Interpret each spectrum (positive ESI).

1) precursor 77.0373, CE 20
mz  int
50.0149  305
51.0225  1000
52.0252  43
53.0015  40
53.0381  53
Best ion formula, uncertain: C6H5+. May be an in-source fragment. Observed at 7.0 min.
Peak assignments: 51.0225 C4H3+ (C2H2 lost)

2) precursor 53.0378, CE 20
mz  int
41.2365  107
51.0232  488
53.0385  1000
The ion is C4H5+. May be an in-source fragment. Observed at 7.0 min.

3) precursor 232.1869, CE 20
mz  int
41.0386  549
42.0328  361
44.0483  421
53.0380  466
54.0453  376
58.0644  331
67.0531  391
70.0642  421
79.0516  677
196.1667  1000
The ion is C12H26NO3+. A better scan would help confirm this. Observed at 7.0 min.
Peak assignments: 41.0386 C3H5+ (C9H21NO3 lost); 42.0328 C2H4N+ (C10H22O3 lost); 44.0483 C2H6N+ (C10H20O3 lost); 53.0380 C4H5+ (C8H21NO3 lost); 58.0644 C3H8N+ (C9H18O3 lost); 67.0531 C5H7+ (C7H19NO3 lost); 70.0642 C4H8N+ (C8H18O3 lost); 196.1667 C12H22NO+ (2 H2O lost)

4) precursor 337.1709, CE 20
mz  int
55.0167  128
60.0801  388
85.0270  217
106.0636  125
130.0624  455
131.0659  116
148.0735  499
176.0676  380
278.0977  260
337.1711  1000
Best ion formula, uncertain: C17H25N2O5+. Observed at 7.0 min.
Peak assignments: 55.0167 C3H3O+; 60.0801 C3H10N+; 85.0270 C4H5O2+; 106.0636 C7H8N+; 148.0735 C9H10NO+ (C8H15NO4 lost); 278.0977 C14H16NO5+ (C3H9N lost); 337.1711 C17H25N2O5+ (precursor)

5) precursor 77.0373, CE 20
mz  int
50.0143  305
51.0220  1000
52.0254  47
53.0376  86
The ion is C6H5+. May be an in-source fragment. Observed at 7.0 min.
Peak assignments: 51.0220 C4H3+ (C2H2 lost)

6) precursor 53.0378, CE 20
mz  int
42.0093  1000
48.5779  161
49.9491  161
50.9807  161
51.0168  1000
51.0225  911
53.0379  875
The ion is C4H5+. May be an in-source fragment. Observed at 7.0 min.

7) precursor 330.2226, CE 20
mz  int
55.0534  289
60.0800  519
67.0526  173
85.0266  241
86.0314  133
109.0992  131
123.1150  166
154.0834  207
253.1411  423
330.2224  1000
Best ion formula, uncertain: C17H32NO5+. A better scan would help confirm this. Observed at 7.0 min.
Peak assignments: 55.0534 C4H7+; 60.0800 C3H10N+; 67.0526 C5H7+; 85.0266 C4H5O2+; 109.0992 C8H13+; 123.1150 C9H15+; 253.1411 C14H21O4+ (C3H11NO lost); 330.2224 C17H32NO5+ (precursor)

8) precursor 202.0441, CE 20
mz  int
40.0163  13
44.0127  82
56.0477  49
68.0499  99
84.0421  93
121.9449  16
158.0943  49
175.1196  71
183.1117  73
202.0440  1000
The ion is C9H9NNaO3+. This ion alone may not settle the call. Observed at 7.0 min.

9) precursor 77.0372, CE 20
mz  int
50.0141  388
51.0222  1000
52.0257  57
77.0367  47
Best ion formula, uncertain: C6H5+. May be an in-source fragment. Observed at 7.0 min.
Peak assignments: 51.0222 C4H3+ (C2H2 lost); 77.0367 C6H5+ (precursor)

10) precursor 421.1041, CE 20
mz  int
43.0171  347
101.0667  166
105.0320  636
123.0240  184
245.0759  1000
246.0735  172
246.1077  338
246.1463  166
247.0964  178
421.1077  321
Likely formula C18H22O10 ([M+Na]+, ion C18H22NaO10+). This ion alone may not settle the call. Observed at 7.0 min.
Peak assignments: 43.0171 C2H3O+; 245.0759 C12H14NaO4+ (C6H8O6 lost); 247.0964 C14H15O4+ (C4H7NaO6 lost); 421.1077 C18H22NaO10+ (precursor)

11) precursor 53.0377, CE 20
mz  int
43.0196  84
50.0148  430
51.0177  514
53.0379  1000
Best ion formula, uncertain: C4H5+. May be an in-source fragment. Observed at 7.0 min.

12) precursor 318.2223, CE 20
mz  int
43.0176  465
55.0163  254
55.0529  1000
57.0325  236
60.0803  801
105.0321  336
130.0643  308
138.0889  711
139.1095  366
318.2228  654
Small ions: 60.0803 C3H10N+, 57.0325 C3H5O+, 55.0529 C4H7+, 55.0163 C3H3O+, 43.0176 C2H3O+. Ranked ion formulas (unconfirmed): C16H32NO5+ (score 0.34, explains 85%). Observed at 7.0 min.

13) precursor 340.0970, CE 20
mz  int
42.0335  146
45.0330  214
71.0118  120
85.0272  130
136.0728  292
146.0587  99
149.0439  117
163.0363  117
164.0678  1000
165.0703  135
Likely formula C15H17NO8 ([M+H]+, ion C15H18NO8+). A better scan would help confirm this. Observed at 7.0 min.
Peak assignments: 42.0335 C2H4N+; 45.0330 C2H5O+; 71.0118 C3H3O2+; 85.0272 C4H5O2+; 146.0587 C9H8NO+ (C6H10O7 lost); 149.0439 C5H9O5+ (C10H9NO3 lost); 163.0363 C9H7O3+ (C6H11NO5 lost)

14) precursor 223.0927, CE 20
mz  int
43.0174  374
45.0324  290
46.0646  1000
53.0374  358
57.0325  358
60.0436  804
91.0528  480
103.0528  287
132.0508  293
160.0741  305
The ion is C12H15O4+. A better scan would help confirm this. Observed at 7.0 min.

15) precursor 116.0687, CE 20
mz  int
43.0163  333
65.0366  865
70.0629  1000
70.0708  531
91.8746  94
The ion is C5H10NO2+. A better scan would help confirm this. Much of the strong signal is not assigned to this ion. Observed at 7.1 min.

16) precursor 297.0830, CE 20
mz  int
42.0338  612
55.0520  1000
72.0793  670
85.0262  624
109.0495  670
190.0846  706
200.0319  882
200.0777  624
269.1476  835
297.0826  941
Small ions: 72.0793 C4H10N+, 42.0338 C2H4N+. Observed at 7.1 min.

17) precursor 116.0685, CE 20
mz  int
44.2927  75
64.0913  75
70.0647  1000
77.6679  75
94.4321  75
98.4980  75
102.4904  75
Likely Proline, O=C(O)C1CCCN1 (C5H9NO2, [M+H]+). Class: Carboxylic acids and derivatives. A better scan would help confirm this. Observed at 7.1 min.
Peak assignments: 70.0647 C4H8N+ pyrrolinium (proline/pyrrolidine immonium)
Candidates for C5H9NO2 [M+H]+, with the chance of each: 0.75 Proline, O=C(O)C1CCCN1; 0.25 other

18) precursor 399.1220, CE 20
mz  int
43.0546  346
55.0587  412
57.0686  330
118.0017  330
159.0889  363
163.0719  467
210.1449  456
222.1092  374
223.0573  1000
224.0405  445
Small ions: 57.0686 C4H9+, 43.0546 C3H7+. Observed at 7.1 min.

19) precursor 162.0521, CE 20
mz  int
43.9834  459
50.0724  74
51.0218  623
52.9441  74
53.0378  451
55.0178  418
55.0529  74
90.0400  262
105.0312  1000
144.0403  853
Best ion formula, uncertain: C9H8NO2+. A better scan would help confirm this. Observed at 7.1 min.
Peak assignments: 51.0218 C4H3+ (C5H5NO2 lost); 53.0378 C4H5+ (C5H3NO2 lost); 55.0178 C3H3O+ (C6H5NO lost); 105.0312 C7H5O+ (C2H3NO lost)

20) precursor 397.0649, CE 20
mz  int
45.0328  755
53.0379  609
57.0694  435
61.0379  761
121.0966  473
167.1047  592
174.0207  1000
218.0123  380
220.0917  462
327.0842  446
Small ions: 57.0694 C4H9+, 45.0328 C2H5O+. Ranked ion formulas (unconfirmed): C11H19N4O8P2+ (score 0.13, explains 87%). Observed at 7.1 min.

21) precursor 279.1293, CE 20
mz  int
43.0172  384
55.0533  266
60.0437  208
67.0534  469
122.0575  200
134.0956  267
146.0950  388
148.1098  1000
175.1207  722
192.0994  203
Small ions: 60.0437 C2H6NO+, 55.0533 C4H7+, 43.0172 C2H3O+. Ranked ion formulas (unconfirmed): C14H19N2O4+ (score 0.14, explains 100%). Observed at 7.1 min.

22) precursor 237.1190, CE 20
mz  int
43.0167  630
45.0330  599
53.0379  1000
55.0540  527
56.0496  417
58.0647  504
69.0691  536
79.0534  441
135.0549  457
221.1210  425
Small ions: 69.0691 C5H9+, 58.0647 C3H8N+, 56.0496 C3H6N+, 55.0540 C4H7+, 45.0330 C2H5O+, 43.0167 C2H3O+. Observed at 7.1 min.

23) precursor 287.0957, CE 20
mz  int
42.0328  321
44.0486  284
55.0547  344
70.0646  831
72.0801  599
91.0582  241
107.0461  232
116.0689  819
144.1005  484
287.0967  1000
Likely Phenylacetylglutamine, NC(=O)CCC(NC(=O)Cc1ccccc1)C(=O)O (C13H16N2O4, [M+Na]+). This ion alone may not settle the call. Observed at 7.1 min.
Peak assignments: 42.0328 C2H4N+; 44.0486 C2H6N+; 55.0547 C4H7+; 70.0646 C4H8N+; 72.0801 C4H10N+; 116.0689 C5H10NO2+ (C8H6NNaO2 lost); 144.1005 C7H14NO2+ (C6H2NNaO2 lost); 287.0967 C13H16N2NaO4+ (precursor)

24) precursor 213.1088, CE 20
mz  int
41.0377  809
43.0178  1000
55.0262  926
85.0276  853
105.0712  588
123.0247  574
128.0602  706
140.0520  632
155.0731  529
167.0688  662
Best ion formula, uncertain: C11H17O4+. A better scan would help confirm this. Observed at 7.1 min.

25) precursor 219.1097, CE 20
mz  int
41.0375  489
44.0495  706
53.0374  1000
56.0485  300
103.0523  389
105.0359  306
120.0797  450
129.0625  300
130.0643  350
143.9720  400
Best ion formula, uncertain: C12H15N2O2+. This ion alone may not settle the call. Observed at 7.1 min.
Peak assignments: 41.0375 C3H5+ (C9H10N2O2 lost); 44.0495 C2H6N+ (C10H9NO2 lost); 53.0374 C4H5+ (C8H10N2O2 lost); 56.0485 C3H6N+ (C9H9NO2 lost); 103.0523 C8H7+ (C4H8N2O2 lost); 120.0797 C8H10N+ (C4H5NO2 lost); 130.0643 C9H8N+ (C3H7NO2 lost)

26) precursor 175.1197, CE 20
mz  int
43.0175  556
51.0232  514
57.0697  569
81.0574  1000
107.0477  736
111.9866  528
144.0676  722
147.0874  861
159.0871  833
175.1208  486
Mass differences fit C2H4 to 147.0874. Small ions: 57.0697 C4H9+, 51.0232 C4H3+. Observed at 7.1 min.

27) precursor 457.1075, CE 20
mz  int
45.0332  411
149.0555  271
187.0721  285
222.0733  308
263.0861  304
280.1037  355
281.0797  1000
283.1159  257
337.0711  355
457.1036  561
Mass differences fit C6H8O6 to 281.0797. Small ions: 45.0332 C2H5O+. Ranked ion formulas (unconfirmed): C17H22N4O9P+ (score 0.14, explains 100%). Observed at 7.1 min.

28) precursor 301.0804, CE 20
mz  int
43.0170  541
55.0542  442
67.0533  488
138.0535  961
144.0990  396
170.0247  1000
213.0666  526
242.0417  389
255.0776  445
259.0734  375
Best ion formula, uncertain: C12H17N2O5S+. A better scan would help confirm this. Observed at 7.1 min.
Peak assignments: 43.0170 C2H3O+; 55.0542 C4H7+; 67.0533 C5H7+; 138.0535 C7H8NO2+ (C5H9NO3S lost); 255.0776 C11H15N2O3S+ (CH2O2 lost); 259.0734 C10H15N2O4S+ (C2H2O lost)

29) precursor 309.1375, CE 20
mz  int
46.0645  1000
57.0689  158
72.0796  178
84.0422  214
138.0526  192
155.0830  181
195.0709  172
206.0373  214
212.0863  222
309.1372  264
Small ions: 72.0796 C4H10N+, 57.0689 C4H9+, 46.0645 C2H8N+. Ranked ion formulas (unconfirmed): C10H21N4O7+ (score 0.38, explains 86%). Observed at 7.1 min.

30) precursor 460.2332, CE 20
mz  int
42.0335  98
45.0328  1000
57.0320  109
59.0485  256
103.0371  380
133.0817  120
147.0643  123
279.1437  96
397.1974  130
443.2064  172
Mass differences fit NH3 to 443.2064. Small ions: 103.0371 C4H7O3+, 59.0485 C3H7O+, 57.0320 C3H5O+, 45.0328 C2H5O+, 42.0335 C2H4N+. Observed at 7.1 min.

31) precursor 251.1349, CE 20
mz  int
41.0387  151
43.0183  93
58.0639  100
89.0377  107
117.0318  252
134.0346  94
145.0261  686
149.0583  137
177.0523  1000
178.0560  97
[M+H]+ of C13H18N2O3; a weak lead is COc1cc(C=CC(=O)NCCCN)ccc1O or something close to it. Class: Cinnamic acids and derivatives. Observed at 7.1 min.
Peak assignments: 41.0387 C3H5+; 43.0183 C2H3O+; 58.0639 C3H8N+ (C10H11NO3 lost); 89.0377 C7H5+ (C6H14N2O3 lost); 117.0318 C8H5O+ (C5H14N2O2 lost); 149.0583 C9H9O2+ (C4H10N2O lost); 177.0523 C10H9O3+ (C3H10N2 lost)
Candidates for C13H18N2O3 [M+H]+, with the chance of each: 0.42 COc1cc(C=CC(=O)NCCCN)ccc1O; 0.58 other

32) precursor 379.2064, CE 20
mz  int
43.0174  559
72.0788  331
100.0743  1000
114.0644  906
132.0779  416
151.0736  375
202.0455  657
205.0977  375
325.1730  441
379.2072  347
Mass differences fit 3 H2O to 325.1730. Small ions: 72.0788 C4H10N+, 43.0174 C2H3O+. Observed at 7.1 min.

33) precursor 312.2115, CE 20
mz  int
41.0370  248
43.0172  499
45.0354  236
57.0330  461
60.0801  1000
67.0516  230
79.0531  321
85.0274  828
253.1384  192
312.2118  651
The ion is C17H30NO4+. Class: Fatty Acyls. A better scan would help confirm this. Observed at 7.2 min.
Peak assignments: 41.0370 C3H5+; 43.0172 C2H3O+; 57.0330 C3H5O+; 60.0801 C3H10N+; 79.0531 C6H7+; 85.0274 C4H5O2+; 312.2118 C17H30NO4+ (precursor)

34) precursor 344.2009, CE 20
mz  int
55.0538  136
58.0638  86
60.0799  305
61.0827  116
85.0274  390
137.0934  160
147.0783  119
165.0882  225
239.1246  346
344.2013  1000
Likely formula C17H29NO6 ([M+H]+, ion C17H30NO6+). Class: Fatty Acyls. A better scan would help confirm this. Observed at 7.2 min.
Peak assignments: 55.0538 C4H7+; 58.0638 C3H8N+; 60.0799 C3H10N+; 85.0274 C4H5O2+; 147.0783 C10H11O+ (C7H19NO5 lost); 165.0882 C10H13O2+ (C7H17NO4 lost); 239.1246 C13H19O4+ (C4H11NO2 lost); 344.2013 C17H30NO6+ (precursor)

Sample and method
Sample origin: Homo sapiens
Instrument: Bruker TIMS tof MS
Preparation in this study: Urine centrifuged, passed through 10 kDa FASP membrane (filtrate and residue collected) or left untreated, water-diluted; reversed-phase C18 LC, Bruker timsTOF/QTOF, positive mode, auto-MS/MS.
Material: urine
Extract: untreated raw urine
This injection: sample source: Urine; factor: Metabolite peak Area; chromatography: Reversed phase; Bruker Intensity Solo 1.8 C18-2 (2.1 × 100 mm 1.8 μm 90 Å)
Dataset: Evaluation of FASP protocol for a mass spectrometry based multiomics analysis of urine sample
